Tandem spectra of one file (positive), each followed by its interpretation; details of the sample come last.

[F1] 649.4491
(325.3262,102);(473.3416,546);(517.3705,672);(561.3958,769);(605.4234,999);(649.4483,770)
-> Candidate ion formulas, none certain: C41H61O6+ (92% of fragment height).

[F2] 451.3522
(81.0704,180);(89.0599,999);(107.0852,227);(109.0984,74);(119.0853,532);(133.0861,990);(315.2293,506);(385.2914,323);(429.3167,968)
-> Fragments with one fitting formula: 119.0853 C9H11+, 107.0852 C8H11+, 89.0599 C4H9O2+, 81.0704 C6H9+. Possible markers: 89.0599 (polyethylene glycol unit).

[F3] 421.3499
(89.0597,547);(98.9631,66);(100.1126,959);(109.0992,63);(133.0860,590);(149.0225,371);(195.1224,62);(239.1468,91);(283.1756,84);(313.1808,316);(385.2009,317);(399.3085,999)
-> Fragments with one fitting formula: 100.1126 C6H14N+, 89.0597 C4H9O2+. Possible markers: 89.0597 (polyethylene glycol unit).

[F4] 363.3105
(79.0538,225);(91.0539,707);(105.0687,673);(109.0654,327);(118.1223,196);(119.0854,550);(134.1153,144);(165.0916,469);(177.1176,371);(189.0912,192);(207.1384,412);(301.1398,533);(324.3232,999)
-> Fragments with one fitting formula: 119.0854 C9H11+, 118.1223 C6H16NO+, 109.0654 C7H9O+, 91.0539 C7H7+, 79.0538 C6H7+. Possible markers: 91.0539 (benzyl or tropylium).

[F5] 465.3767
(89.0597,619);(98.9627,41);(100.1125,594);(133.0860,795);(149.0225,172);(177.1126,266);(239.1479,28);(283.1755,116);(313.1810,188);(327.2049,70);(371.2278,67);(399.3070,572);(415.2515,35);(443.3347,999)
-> Fragments with one fitting formula: 100.1125 C6H14N+, 89.0597 C4H9O2+. Possible markers: 89.0597 (polyethylene glycol unit).

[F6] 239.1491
(81.0701,66) C6H9+;(83.0855,342) C6H11+;(85.1015,67) C6H13+;(89.0597,570) C4H9O2+;(98.9631,69);(100.1126,999);(107.0851,46) C8H11+;(109.0992,66);(133.0860,615) C6H13O3+;(149.0225,387);(195.1224,65) C8H19O5+ (C2H4O lost);(239.1468,95)
-> Ion formula probably C10H23O6+.

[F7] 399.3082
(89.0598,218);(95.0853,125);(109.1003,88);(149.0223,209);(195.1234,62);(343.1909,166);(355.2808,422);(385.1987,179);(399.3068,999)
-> Fragments with one fitting formula: 95.0853 C7H11+, 89.0598 C4H9O2+. Possible markers: 89.0598 (polyethylene glycol unit).

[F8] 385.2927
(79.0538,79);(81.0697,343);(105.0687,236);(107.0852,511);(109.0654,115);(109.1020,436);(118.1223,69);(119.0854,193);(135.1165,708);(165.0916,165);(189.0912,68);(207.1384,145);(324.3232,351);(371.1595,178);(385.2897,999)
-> Fragments with one fitting formula: 135.1165 C10H15+, 119.0854 C9H11+, 118.1223 C6H16NO+, 109.1020 C8H13+, 109.0654 C7H9O+, 107.0852 C8H11+, 81.0697 C6H9+, 79.0538 C6H7+.

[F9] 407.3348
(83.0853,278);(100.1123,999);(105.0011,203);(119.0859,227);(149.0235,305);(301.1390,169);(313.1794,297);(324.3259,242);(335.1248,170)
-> Fragments with one fitting formula: 119.0859 C9H11+, 100.1123 C6H14N+, 83.0853 C6H11+.

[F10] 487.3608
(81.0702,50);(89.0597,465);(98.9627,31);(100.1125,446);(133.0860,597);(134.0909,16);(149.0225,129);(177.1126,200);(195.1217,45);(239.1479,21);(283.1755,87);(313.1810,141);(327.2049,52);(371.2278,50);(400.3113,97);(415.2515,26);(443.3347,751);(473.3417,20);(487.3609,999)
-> Fragments with one fitting formula: 100.1125 C6H14N+, 89.0597 C4H9O2+, 81.0702 C6H9+. Possible markers: 89.0597 (polyethylene glycol unit).

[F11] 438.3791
(81.0699,87) C6H9+;(89.0596,994);(98.9611,84);(100.1128,975);(133.0854,951);(149.0221,291);(177.1127,257);(195.1226,124) C8H19O5+;(239.1473,65);(283.1758,174);(311.2584,145);(313.1819,262);(385.2014,265);(399.3081,999)
-> Ion formula probably C23H52NO6+. This spectrum alone may not be enough to confirm it.

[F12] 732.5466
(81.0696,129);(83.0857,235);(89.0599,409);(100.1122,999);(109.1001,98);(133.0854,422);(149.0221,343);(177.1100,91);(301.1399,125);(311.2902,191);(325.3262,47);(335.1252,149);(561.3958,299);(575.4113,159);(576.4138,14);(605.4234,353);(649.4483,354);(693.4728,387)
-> Fragments with one fitting formula: 100.1122 C6H14N+, 89.0599 C4H9O2+, 83.0857 C6H11+, 81.0696 C6H9+. Possible markers: 89.0599 (polyethylene glycol unit).

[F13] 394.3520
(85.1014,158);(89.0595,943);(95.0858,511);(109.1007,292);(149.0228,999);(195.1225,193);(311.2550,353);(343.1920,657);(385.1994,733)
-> Fragments with one fitting formula: 109.1007 C8H13+, 95.0858 C7H11+, 89.0595 C4H9O2+, 85.1014 C6H13+. Possible markers: 89.0595 (polyethylene glycol unit).

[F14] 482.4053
(89.0597,619);(98.9627,41);(133.0860,795);(149.0225,172);(177.1126,266);(283.1755,116) C12H27O7+;(327.2049,70);(371.2278,67);(399.3070,572);(415.2515,35);(443.3347,999)
-> Ion formula probably C25H56NO7+. This spectrum alone may not be enough to confirm it.
Ranked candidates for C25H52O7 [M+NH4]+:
CCCCCCCCCCCCCOCCOCCOCCOCCOCCOCCO: 0.16
CCCCCCCCCCCC(C)OCCOCCOCCOCCOCCOCCO (in silico): 0.03
something else: 0.81

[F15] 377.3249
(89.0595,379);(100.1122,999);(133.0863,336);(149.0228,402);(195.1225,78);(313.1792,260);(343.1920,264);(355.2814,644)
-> Fragments with one fitting formula: 100.1122 C6H14N+, 89.0595 C4H9O2+. Possible markers: 89.0595 (polyethylene glycol unit).

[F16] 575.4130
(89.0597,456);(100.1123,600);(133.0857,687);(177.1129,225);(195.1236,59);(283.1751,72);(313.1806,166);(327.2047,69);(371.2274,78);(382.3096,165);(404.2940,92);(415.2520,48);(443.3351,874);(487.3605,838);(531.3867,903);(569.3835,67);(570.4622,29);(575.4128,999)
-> Fragments with one fitting formula: 100.1123 C6H14N+, 89.0597 C4H9O2+. Possible markers: 89.0597 (polyethylene glycol unit).

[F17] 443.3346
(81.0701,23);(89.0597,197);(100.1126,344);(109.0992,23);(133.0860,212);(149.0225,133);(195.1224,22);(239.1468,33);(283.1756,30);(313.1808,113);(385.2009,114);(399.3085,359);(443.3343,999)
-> Fragments with one fitting formula: 100.1126 C6H14N+, 89.0597 C4H9O2+, 81.0701 C6H9+. Possible markers: 89.0597 (polyethylene glycol unit).

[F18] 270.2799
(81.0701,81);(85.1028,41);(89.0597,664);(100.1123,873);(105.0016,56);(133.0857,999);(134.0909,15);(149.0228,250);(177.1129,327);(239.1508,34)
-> Ion formula probably C17H36NO+. Much of the strong signal is not assigned to this ion.

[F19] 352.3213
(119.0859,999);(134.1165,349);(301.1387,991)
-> Ion formula probably C22H42NO2+.

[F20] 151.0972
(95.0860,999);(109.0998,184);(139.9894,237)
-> Ion formula probably C6H15O4+. Much of the strong signal is not assigned to this ion.

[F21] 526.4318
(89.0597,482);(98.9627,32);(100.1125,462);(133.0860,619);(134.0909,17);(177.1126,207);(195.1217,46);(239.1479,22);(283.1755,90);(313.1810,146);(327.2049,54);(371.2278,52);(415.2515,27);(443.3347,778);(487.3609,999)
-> Ion formula probably C27H60NO8+. This spectrum alone may not be enough to confirm it. Much of the strong signal is not assigned to this ion.

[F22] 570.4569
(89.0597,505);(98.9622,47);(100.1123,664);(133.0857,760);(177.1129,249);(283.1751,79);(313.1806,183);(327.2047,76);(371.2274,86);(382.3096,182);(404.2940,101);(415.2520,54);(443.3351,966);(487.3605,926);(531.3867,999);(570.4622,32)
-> Fragments with one fitting formula: 100.1123 C6H14N+, 89.0597 C4H9O2+. Possible markers: 89.0597 (polyethylene glycol unit).
